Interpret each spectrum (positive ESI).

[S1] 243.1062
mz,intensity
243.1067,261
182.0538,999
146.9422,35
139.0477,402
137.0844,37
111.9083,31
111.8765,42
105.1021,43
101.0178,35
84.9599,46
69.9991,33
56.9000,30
Ion formula probably C7H16N4NaO4+. Observed at 0.4 min.
Assigned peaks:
  m/z 105.1021 C4H13N2O+
  m/z 139.0477 C4H8N2NaO2+
  m/z 182.0538 C5H9N3NaO3+ loss of C2H7NO
  m/z 243.1067 C7H16N4NaO4+ precursor

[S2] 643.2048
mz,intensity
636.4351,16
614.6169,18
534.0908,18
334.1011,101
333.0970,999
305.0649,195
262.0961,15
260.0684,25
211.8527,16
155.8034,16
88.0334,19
Candidate ion formulas, none certain: C29H39O14S+ (score 0.58, explains 73%); C23H40NaO19+ (score 0.22, explains 72%); C36H32N2NaO8+ (score 0.15, explains 72%). If right, neutral C29H38O14S, [M+H]+. Assuming C29H39O14S+: fragments: 333.0970 C17H17O7+, 305.0649 C15H13O7+. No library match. Observed at 2.6 min.

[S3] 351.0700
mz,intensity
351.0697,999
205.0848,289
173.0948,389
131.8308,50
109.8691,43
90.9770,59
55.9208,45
Candidate ion formulas, none certain: C10H16N4O8P+ (score 0.10, explains 57%). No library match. Observed at 2.7 min.

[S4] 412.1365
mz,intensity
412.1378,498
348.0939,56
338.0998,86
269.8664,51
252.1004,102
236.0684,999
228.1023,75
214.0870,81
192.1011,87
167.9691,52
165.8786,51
Ion formula probably C20H23NNaO7+. Another ion of the same compound would help confirm this. Observed at 2.8 min.
Assigned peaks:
  m/z 192.1011 C11H14NO2+
  m/z 214.0870 C13H12NO2+
  m/z 228.1023 C14H14NO2+
  m/z 236.0684 C13H11NNaO2+
  m/z 252.1004 C14H15NNaO2+
  m/z 338.0998 C17H17NNaO5+ loss of C3H6O2
  m/z 412.1378 C20H23NNaO7+ precursor

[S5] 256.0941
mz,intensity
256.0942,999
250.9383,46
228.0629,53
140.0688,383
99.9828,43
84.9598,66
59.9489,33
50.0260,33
Ion formula probably C13H15NNaO3+. Observed at 1.2 min.
Assigned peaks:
  m/z 140.0688 C5H11NNaO2+
  m/z 228.0629 C11H11NNaO3+ loss of C2H4
  m/z 256.0942 C13H15NNaO3+ precursor

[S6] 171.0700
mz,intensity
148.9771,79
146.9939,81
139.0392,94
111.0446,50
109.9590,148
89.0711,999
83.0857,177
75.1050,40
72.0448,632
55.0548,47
No formula scored well. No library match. Observed at 0.4 min.

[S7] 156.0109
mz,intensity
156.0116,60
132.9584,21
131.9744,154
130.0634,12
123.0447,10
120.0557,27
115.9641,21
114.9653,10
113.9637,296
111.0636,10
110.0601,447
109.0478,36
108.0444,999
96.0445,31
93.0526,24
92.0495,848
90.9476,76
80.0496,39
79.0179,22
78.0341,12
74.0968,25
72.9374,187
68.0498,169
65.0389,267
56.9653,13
C6H6NO2S+; most likely C6H5NO2S as [M+H]+. No structure assigned. Observed at 2.5 min.
Assigned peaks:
  m/z 65.0389 C5H5+ loss of CHNO2S
  m/z 68.0498 C4H6N+ loss of C2O2S
  m/z 92.0495 C6H6N+ loss of O2S
  m/z 108.0444 C6H6NO+ loss of OS
  m/z 113.9637 C3NO2S+ loss of C3H6
  m/z 156.0116 C6H6NO2S+ precursor

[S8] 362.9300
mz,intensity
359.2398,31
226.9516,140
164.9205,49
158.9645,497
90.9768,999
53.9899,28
Likely salt cluster ion: C2H9O10SNa6+. Observed at 0.3 min.

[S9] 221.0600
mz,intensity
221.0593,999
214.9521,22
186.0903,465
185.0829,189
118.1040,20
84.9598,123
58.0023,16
C10H10ClN4+; most likely C10H9ClN4 as [M+H]+. No structure assigned. Observed at 0.8 min.
Assigned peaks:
  m/z 185.0829 C10H9N4+ loss of HCl
  m/z 186.0903 C10H10N4+•
  m/z 221.0593 C10H10ClN4+ precursor

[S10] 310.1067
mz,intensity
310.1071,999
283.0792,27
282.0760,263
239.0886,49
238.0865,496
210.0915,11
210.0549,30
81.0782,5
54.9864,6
Ion formula probably C18H16NO4+. Observed at 2.5 min.
Assigned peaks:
  m/z 210.0549 C13H8NO2+
  m/z 238.0865 C15H12NO2+ loss of C3H4O2
  m/z 282.0760 C16H12NO4+ loss of C2H4
  m/z 310.1071 C18H16NO4+ precursor

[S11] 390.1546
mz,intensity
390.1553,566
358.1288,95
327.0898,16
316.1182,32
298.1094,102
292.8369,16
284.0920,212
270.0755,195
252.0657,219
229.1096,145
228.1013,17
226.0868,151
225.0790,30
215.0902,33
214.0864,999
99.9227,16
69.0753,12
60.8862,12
C20H24NO7+; most likely C20H23NO7 as [M+H]+. No structure assigned. Observed at 2.8 min.
Assigned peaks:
  m/z 214.0864 C13H12NO2+
  m/z 226.0868 C14H12NO2+
  m/z 229.1096 C14H15NO2+•
  m/z 270.0755 C15H12NO4+
  m/z 284.0920 C16H14NO4+
  m/z 358.1288 C19H20NO6+ loss of CH4O
  m/z 390.1553 C20H24NO7+ precursor

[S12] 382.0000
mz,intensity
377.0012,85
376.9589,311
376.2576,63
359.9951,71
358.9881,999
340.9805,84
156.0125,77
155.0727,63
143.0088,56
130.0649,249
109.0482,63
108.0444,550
No formula scored well. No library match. Observed at 2.9 min.

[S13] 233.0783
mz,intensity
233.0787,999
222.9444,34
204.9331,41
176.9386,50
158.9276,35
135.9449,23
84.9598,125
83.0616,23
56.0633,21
Reads as inorganic or metal-containing ion. Observed at 2.6 min.

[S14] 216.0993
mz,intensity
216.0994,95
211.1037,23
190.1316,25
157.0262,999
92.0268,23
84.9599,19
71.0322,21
Ion formula probably C11H15NNaO2+. Observed at 2.3 min.
Assigned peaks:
  m/z 157.0262 C8H6NaO2+ loss of C3H9N
  m/z 216.0994 C11H15NNaO2+ precursor

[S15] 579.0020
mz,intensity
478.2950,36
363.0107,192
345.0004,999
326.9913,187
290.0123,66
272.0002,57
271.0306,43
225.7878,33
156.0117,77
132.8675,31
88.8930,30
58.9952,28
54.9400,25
Candidate ion formulas, none certain: C19H16O19P+ (score 0.22, explains 73%). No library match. Observed at 2.5 min.

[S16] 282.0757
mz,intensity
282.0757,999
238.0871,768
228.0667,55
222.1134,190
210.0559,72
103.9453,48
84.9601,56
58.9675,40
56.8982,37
Ion formula probably C16H12NO4+. Observed at 0.5 min.
Assigned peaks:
  m/z 210.0559 C13H8NO2+ loss of C3H4O2
  m/z 228.0667 C13H10NO3+ loss of C3H2O
  m/z 238.0871 C15H12NO2+ loss of CO2
  m/z 282.0757 C16H12NO4+ precursor

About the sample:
Instrument: Q Exactive
Method: C18 RP-UHPLC Q Exactive positive
Run type: standard
Material: standard mix
Dataset: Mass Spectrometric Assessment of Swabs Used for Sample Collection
Tags: Swab, metabolomics, GNPS, feces
